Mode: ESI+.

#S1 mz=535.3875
97.097|6
121.100|6
133.103|11
153.127|6 C10H17O+
154.028|5
161.132|11 C12H17+
172.077|5
197.079|6
232.166|6 C13H23NNaO+
243.065|6
245.226|5 C18H29+
247.166|8 C14H24NaO2+
251.101|5
251.922|7
254.933|6
263.235|6
265.176|6 C14H26NaO3+
280.233|5
281.173|10
282.177|7
283.188|25
284.196|8 C17H27NNaO+
295.200|10
295.912|6
311.220|49
312.225|6
313.211|7 C19H30NaO2+
329.072|5
331.218|6
339.250|7
385.309|5
491.344|5
507.416|6
532.372|8
533.377|11
535.388|100 precursor
Annotation: Ion C32H52N2NaO3+, likely [M+Na]+ of C32H52N2O3; structure open. Another ion of the same compound would help confirm this. RT 593 s.

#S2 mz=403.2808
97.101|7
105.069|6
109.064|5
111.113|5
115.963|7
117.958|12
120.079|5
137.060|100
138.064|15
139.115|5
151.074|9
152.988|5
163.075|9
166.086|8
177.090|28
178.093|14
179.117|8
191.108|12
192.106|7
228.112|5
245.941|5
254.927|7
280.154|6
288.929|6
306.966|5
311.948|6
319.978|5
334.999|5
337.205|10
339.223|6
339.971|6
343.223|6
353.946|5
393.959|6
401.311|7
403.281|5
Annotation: Small ions: 105.069 C8H9+, 97.101 C7H13+. Formula candidates: C20H39N2O6+ (67% of fragment height). RT 602 s.

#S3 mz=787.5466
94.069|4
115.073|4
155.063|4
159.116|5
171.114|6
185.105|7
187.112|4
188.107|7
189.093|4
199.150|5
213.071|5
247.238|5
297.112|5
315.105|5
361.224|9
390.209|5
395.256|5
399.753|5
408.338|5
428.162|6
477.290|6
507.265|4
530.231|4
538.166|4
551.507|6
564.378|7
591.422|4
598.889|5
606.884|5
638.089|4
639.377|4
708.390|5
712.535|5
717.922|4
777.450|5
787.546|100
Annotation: Best ion formula, uncertain: C43H80O10P+. Another ion of the same compound would help confirm this. RT 604 s.

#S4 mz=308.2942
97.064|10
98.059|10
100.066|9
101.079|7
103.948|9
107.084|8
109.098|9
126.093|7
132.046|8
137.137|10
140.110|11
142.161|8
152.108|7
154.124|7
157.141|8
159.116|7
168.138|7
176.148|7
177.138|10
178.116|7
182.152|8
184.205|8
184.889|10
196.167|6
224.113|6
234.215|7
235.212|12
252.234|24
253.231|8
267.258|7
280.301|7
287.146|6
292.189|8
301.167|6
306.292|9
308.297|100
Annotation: Best ion formula, uncertain: C20H38NO+. RT 609 s.

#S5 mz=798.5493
107.964|7
115.077|12
117.091|8 C6H13O2+
157.107|7
175.130|14
200.862|7
215.139|8
221.023|7
263.152|12
266.283|7 C18H36N+
270.286|8
294.282|8
312.293|15
326.307|8 C20H40NO2+
327.232|8
338.048|8
376.243|7
419.290|8 C22H44O5P+
460.250|9
477.294|7 C24H46O7P+
491.492|8
520.513|13
538.517|100 C34H68NO3+
538.620|9
539.524|55
540.519|14
561.004|7
597.197|8
599.334|8
609.128|9
630.922|9
644.052|9
730.956|9
736.401|7
794.554|10
795.523|10
Annotation: Tentatively the lipid PI-Cer 34:0;O3 (C40H80NO12P, [M+H]+). RT 659 s.

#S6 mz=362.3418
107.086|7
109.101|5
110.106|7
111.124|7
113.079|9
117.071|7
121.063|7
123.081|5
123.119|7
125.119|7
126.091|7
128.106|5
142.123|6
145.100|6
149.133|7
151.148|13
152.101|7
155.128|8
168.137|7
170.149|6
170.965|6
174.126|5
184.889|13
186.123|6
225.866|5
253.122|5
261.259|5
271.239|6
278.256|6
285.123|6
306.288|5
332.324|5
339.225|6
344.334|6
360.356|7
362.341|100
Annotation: Best ion formula, uncertain: C24H44NO+. RT 679 s.

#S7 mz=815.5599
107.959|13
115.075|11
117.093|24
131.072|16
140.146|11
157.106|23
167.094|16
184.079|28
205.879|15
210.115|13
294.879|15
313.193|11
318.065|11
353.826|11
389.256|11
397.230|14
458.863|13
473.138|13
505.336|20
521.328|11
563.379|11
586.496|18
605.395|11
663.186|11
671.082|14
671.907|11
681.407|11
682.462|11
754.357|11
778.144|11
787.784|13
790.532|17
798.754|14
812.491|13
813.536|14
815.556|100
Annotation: Best ion formula, uncertain: C46H81NaO8P+. Another ion of the same compound would help confirm this. RT 718 s.

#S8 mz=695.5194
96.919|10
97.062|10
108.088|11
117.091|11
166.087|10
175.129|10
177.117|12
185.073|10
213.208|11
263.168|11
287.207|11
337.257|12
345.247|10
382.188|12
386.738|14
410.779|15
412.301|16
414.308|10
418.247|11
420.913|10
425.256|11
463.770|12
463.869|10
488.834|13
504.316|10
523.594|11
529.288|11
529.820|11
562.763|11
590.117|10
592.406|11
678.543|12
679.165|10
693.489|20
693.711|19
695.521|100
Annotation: Ion formula C42H72NaO6+; adduct and structure open. Another ion of the same compound would help confirm this. Much of the strong signal is not assigned to this ion. RT 719 s.

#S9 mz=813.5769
109.031|74
115.965|56
117.091|56 C6H13O2+
120.082|55 C8H10N+
131.092|77
157.104|99
158.094|69
159.139|56 C9H19O2+
184.076|88 C12H10NO+
186.126|79 C13H16N+
187.147|55 C14H19+
198.968|59
200.957|58
233.181|65
250.258|52
250.976|61
275.160|54 C12H23N2O5+
281.208|61 C12H29N2O5+
286.075|58
318.211|54
321.243|83
447.300|92
448.263|60 C18H43NO9P+
481.271|54 C26H42O6P+
505.336|71
520.293|70
558.174|54
563.383|88
621.427|88
622.447|64 C32H65NO8P+ loss of C12H17NO
644.031|61
681.501|100
761.156|62
779.528|59 C43H76N2O8P+ loss of CH6O
787.232|64
811.050|55
Annotation: Best ion formula, uncertain: C44H82N2O9P+. RT 720 s.

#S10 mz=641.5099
116.031|14
121.102|25 C9H13+
125.134|16
145.060|58 C5H9N2O3+
146.062|12
153.134|15
163.073|29
215.069|15 C13H11O3+
237.223|100 C16H29O+
237.268|11
238.223|23
251.311|11
266.249|49 C17H32NO+
267.252|11
271.167|12
280.267|11
284.259|15 C17H34NO2+
294.241|95 C18H32NO2+
295.247|49
308.257|23 C19H34NO2+
312.255|22
313.256|17
326.267|16 C19H36NO3+
330.263|12 C18H36NO4+
368.211|13
369.273|22 C20H37N2O4+
381.274|41 C21H37N2O4+
399.285|33 C21H39N2O5+
400.280|13
416.941|12
432.278|12
453.283|12
623.503|14 C36H67N2O6+ loss of H2O
639.099|47
639.438|38
639.891|13
Annotation: Ion C36H69N2O7+, likely [M+H]+ of C36H68N2O7; structure open. Class: Carboxylic acids and derivatives. RT 752 s.
Candidates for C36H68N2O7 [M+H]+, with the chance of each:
Topostin D (D640), CCCCCCCCCCCCCC(CC(=O)NCC(=O)NC(CO)C(=O)O)OC(=O)CCCCCCCCCCCC(C)C (21%)
CC(C)CCCCCCCCCCCC(=O)OC(CCCCCCCCCCC(C)C)CC(=O)NCC(=O)NC(CO)C(=O)O (20%)
NAGlySer 15:0/16:0, CCCCCCCCCCCCCCC(=O)OC(CCCCCCCC)CCCCCCC(=O)NCC(=O)NC(CO)C(=O)O (13%)
other (46%)

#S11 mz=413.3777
95.097|9
97.064|43 C6H9O+
107.967|12
109.064|100 C7H9O+
111.114|9
119.088|10
123.080|20 C8H11O+
123.114|9
125.094|10
133.105|10
145.103|9
146.110|12
147.114|9
149.128|10
159.119|16
163.109|15
171.121|12
175.147|10 C13H19+
177.164|10 C13H21+
185.133|11 C14H17+
206.202|11
215.179|13 C16H23+ loss of C13H26O
219.221|10
231.173|9 C16H23O+ loss of C13H26
241.188|11
254.752|9
255.207|19
283.240|10 C21H31+ loss of C8H18O
287.269|11
339.190|9
343.336|10 C25H43+ loss of C4H6O
346.238|9
355.337|9 C26H43+ loss of C3H6O
365.131|10
395.374|15
413.377|98 precursor
Annotation: Best ion formula, uncertain: C29H49O+. Class: Steroids and steroid derivatives. RT 780 s.
Candidates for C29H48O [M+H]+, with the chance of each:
CC(C)C(C)CCC(C)C1CCC2C3C(C)CC4=CC(=O)CCC4(C)C3CCC12C (9%)
CCC1CC2=CC(=O)CCC2(C)C2CCC3(C)C(C(C)CCCC(C)C)CCC3C12 (5%)
other (86%)

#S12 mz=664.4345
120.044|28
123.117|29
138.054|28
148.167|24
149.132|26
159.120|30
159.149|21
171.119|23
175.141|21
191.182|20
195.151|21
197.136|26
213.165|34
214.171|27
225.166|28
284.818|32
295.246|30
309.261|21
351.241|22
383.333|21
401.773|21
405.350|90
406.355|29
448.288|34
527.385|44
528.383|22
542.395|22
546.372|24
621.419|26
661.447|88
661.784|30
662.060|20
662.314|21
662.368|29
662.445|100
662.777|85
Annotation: Small ions: 149.132 C11H17+, 123.117 C9H15+. RT 781 s.

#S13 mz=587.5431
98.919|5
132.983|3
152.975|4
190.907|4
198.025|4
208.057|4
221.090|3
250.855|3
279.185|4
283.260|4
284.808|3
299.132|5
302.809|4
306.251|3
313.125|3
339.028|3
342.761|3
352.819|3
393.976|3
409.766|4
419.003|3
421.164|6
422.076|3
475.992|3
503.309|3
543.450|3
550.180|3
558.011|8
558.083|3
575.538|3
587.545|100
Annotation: Best ion formula, uncertain: C36H72N2NaO2+. Another ion of the same compound would help confirm this. RT 837 s.

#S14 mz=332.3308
91.054|16 C7H7+
92.053|6
107.064|8
118.068|11
136.111|6 C9H14N+ loss of C14H28
165.108|9
166.118|6
177.129|6
189.115|6
190.997|5
206.141|6
207.123|6
230.139|5
240.268|100 C16H34N+ loss of C7H8
241.271|22
242.274|5
245.261|6
249.122|7
253.105|6
254.141|5
273.103|5
330.222|9
330.312|6
332.328|78 precursor
Annotation: Likely Benzyl-dimethyl-tetradecylammonium, CCCCCCCCCCCCCC[N+](C)(C)Cc1ccccc1 or a close isomer (C23H42N, [M]+). Class: Benzene and substituted derivatives. This scan alone may not settle the call. RT 878 s.
Candidates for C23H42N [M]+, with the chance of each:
Benzyl-dimethyl-tetradecylammonium, CCCCCCCCCCCCCC[N+](C)(C)Cc1ccccc1 (84%)
other (16%)

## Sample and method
Organism or sample type: Homo sapiens
MS platform: maXis
Method: organic extract, maXis
Material: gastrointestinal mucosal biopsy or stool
Study: Human dataset
